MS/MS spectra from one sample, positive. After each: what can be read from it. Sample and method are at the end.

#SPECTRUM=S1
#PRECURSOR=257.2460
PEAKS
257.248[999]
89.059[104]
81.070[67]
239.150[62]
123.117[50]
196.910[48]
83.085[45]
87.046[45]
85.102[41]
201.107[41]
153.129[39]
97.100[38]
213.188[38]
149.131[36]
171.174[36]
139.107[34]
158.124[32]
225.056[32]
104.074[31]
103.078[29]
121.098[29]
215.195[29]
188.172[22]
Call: Main product ions: 171.174 C11H23O+, 123.117 C9H15+, 97.100 C7H13+, 85.102 C6H13+, 83.085 C6H11+, 81.070 C6H9+. Ion formula C16H33O2+; adduct and structure open. Possibly formed in the source. Retention time: 10.3 min.

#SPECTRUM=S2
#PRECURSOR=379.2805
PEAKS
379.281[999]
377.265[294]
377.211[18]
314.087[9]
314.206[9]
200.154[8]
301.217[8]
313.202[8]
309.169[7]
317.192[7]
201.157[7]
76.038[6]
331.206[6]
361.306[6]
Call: Tentative composition C21H40NaO4+. This scan alone may not settle the call. Retention time: 10.3 min.

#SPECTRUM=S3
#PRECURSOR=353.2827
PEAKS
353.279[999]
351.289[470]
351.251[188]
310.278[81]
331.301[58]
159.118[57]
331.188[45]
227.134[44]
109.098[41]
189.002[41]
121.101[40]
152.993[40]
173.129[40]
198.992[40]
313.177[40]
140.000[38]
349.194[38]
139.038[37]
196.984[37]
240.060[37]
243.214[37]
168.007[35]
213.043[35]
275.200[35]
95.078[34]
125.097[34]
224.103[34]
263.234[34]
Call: Neutral losses: HNCO to 310.278. Low-mass fragments fit 121.101 C9H13+. Formula: undetermined. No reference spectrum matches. Retention time: 10.3 min.

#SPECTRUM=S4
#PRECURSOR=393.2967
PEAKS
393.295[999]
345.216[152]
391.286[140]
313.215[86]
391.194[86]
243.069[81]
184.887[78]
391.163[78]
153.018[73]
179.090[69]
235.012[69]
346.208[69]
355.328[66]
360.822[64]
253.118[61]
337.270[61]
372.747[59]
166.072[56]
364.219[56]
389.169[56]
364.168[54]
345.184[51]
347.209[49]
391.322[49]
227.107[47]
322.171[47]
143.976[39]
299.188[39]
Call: Tentative composition C22H42NaO4+. Another ion of the same compound would help confirm this. Retention time: 10.2 min.

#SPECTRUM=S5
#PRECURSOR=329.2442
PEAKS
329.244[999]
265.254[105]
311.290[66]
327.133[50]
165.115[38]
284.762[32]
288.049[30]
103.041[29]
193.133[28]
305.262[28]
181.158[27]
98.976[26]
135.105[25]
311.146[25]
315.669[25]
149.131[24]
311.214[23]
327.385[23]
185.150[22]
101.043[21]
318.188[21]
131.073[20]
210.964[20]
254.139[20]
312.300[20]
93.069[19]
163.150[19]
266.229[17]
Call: Ion formula C20H34NaO2+; adduct and structure open. Another ion of the same compound would help confirm this. Retention time: 10.3 min.

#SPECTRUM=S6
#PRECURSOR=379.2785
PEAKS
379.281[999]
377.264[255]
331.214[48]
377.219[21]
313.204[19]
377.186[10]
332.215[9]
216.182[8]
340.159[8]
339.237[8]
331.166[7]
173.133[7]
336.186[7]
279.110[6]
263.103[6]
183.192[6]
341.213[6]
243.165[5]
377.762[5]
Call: Tentative composition C21H40NaO4+. This scan alone may not settle the call. Retention time: 10.3 min.

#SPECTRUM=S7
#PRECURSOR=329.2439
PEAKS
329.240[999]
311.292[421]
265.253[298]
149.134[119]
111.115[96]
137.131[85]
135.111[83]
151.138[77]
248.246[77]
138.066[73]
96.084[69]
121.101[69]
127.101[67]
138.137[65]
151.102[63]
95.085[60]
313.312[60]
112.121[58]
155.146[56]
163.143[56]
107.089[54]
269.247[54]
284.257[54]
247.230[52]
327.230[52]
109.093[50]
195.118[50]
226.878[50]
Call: Low-mass fragments fit 135.111 C5H15N2O2+, 121.101 C9H13+, 111.115 C8H15+. Formula: undetermined. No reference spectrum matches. Retention time: 10.3 min.

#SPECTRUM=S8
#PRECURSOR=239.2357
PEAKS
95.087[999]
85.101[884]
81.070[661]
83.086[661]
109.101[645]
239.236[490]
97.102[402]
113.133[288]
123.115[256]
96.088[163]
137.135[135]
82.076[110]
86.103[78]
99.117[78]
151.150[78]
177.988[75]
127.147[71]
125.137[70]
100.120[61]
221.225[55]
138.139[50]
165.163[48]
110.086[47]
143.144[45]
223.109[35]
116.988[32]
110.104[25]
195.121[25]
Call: Main product ions: 85.101 C6H13+, 83.086 C6H11+, 81.070 C6H9+. Ion formula C16H31O+; adduct and structure open. Possibly formed in the source. Estimated probability 1.00. Retention time: 10.3 min.

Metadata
Organism or sample type: Mus musculus
Acquired on: maXis
Preparation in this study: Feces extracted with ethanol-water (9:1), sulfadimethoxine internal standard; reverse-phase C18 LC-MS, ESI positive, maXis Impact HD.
Sample: treatment: high-fat diet; time: 6 months; genotype: wild type; method: reverse phase C18, ESI positive, maXis Impact HD; material: feces; extract: ethanol-water (9:1); strain: C57Bl/6; health: NASH, obesity; antibiotics: none
Title: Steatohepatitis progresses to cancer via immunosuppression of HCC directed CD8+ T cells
